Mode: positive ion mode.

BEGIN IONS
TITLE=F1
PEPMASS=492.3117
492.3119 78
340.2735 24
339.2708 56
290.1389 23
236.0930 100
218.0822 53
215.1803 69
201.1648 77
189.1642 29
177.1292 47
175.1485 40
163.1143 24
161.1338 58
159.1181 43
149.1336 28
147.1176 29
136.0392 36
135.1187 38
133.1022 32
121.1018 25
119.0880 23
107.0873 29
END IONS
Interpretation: Best ion formula, uncertain: C31H42NO4+. It comes off at 6.1 min.
Annotated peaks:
  107.0873: C8H11+
  121.1018: C9H13+
  133.1022: C10H13+
  135.1187: C10H15+
  136.0392: C7H6NO2+
  147.1176: C11H15+
  149.1336: C11H17+
  159.1181: C12H15+
  161.1338: C12H17+
  163.1143: C11H15O+
  175.1485: C13H19+
  177.1292: C12H17O+
  189.1642: C14H21+
  201.1648: C15H21+
  215.1803: C16H23+
  218.0822: C12H12NO3+
  236.0930: C12H14NO4+
  290.1389: C16H20NO4+
  339.2708: C24H35O+
  492.3119: C31H42NO4+ precursor

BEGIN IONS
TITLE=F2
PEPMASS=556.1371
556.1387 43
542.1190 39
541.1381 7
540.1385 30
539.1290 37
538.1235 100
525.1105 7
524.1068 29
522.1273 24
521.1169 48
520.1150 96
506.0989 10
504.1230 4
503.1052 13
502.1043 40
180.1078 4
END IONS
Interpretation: Mass differences fit 2 H2O to 520.1150, 3 H2O to 502.1043. Tentative formulas, best first: C34H23NO5P+ (93% of fragment height). Under C34H23NO5P+: fragments: 542.1190 C33H21NO5P+, 538.1235 C34H21NO4P+, 524.1068 C33H19NO4P+, 520.1150 C34H19NO3P+, 506.0989 C33H17NO3P+. It comes off at 4.3 min.

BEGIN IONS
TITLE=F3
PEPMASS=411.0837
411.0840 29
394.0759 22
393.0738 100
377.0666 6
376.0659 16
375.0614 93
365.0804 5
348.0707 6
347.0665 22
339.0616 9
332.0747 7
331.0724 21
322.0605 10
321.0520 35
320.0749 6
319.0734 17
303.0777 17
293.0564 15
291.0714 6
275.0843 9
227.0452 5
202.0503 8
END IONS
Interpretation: Best ion formula, uncertain: C20H15N2O8+. It comes off at 4.3 min.
Annotated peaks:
  202.0503: C11H8NO3+
  227.0452: C12H7N2O3+
  275.0843: C17H11N2O2+
  293.0564: C16H9N2O4+
  303.0777: C18H11N2O3+
  319.0734: C18H11N2O4+ (loss of C2H4O4)
  321.0520: C17H9N2O5+ (loss of C3H6O3)
  331.0724: C19H11N2O4+ (loss of CH4O4)
  339.0616: C17H11N2O6+ (loss of C3H4O2)
  365.0804: C19H13N2O6+ (loss of CH2O2)
  375.0614: C20H11N2O6+ (loss of 2 H2O)
  393.0738: C20H13N2O7+ (loss of H2O)
  411.0840: C20H15N2O8+ precursor
Chance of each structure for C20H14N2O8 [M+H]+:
  O=C1C=C(Nc2ccc(O)c(C(=O)O)c2)C(=O)C=C1Nc1ccc(O)c(C(=O)O)c1, p=0.29
  none of these, p=0.71

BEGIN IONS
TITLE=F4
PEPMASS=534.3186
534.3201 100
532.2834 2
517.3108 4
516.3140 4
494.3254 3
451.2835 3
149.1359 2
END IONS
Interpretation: Likely formula C31H45NO5 ([M+Na]+, ion C31H45NNaO5+). Class: Steroids and steroid derivatives. This ion alone may not settle the call. It comes off at 7.0 min.
Annotated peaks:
  451.2835: C27H40NaO4+ (loss of C4H5NO)
  516.3140: C31H43NNaO4+ (loss of H2O)
  534.3201: C31H45NNaO5+ precursor

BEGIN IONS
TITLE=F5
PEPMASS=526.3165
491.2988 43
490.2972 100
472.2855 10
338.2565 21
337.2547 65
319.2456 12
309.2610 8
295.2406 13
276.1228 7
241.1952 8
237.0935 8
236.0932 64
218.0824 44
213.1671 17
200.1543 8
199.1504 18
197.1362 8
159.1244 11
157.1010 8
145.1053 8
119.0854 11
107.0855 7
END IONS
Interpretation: Mass differences fit 2 H2O to 490.2972. It comes off at 4.9 min.

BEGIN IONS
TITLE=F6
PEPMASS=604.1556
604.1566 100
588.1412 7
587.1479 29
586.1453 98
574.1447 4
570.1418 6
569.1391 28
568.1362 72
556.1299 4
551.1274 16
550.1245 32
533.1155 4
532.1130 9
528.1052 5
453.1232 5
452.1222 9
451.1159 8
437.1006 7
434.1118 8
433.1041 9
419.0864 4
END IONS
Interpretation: Mass differences fit H2O to 586.1453, 2 H2O to 568.1362, 3 H2O to 550.1245. Tentative formulas, best first: C24H30NO17+ (97% of fragment height). Under C24H30NO17+: peaks explained: 586.1453 C24H28NO16+, 574.1447 C23H28NO16+, 568.1362 C24H26NO15+, 556.1299 C23H26NO15+, 550.1245 C24H24NO14+, 532.1130 C24H22NO13+, 528.1052 C21H22NO15+, 453.1232 C17H25O14+, 452.1222 C20H22NO11+, 434.1118 C20H20NO10+, 419.0864 C16H19O13+. It comes off at 3.9 min.

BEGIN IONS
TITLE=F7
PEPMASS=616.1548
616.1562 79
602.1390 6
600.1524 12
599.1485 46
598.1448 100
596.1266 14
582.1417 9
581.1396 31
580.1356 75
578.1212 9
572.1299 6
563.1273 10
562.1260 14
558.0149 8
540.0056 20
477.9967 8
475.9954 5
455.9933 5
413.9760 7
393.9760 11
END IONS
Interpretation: Mass differences fit H2O to 598.1448, 2 H2O to 580.1356, 3 H2O to 562.1260. Tentative formulas, best first: C28H34BrF3NO6+ (82% of fragment height). It comes off at 4.0 min.

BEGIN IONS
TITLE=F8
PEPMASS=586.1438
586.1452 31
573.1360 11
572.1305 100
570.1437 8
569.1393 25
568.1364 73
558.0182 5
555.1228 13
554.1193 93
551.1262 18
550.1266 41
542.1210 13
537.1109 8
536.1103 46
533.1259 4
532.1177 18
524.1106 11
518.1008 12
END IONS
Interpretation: Mass differences fit H2O to 568.1364, CH4O to 554.1193, 2 H2O to 550.1266. It comes off at 3.9 min.

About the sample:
Sample origin: Homo sapiens
MS platform: impact
Sample metadata: clinical group: ulcerative colitis; material: feces; treatment: surgery (ileocolonic resection or colectomy)
Title: SEED Grants - IBD Fecal
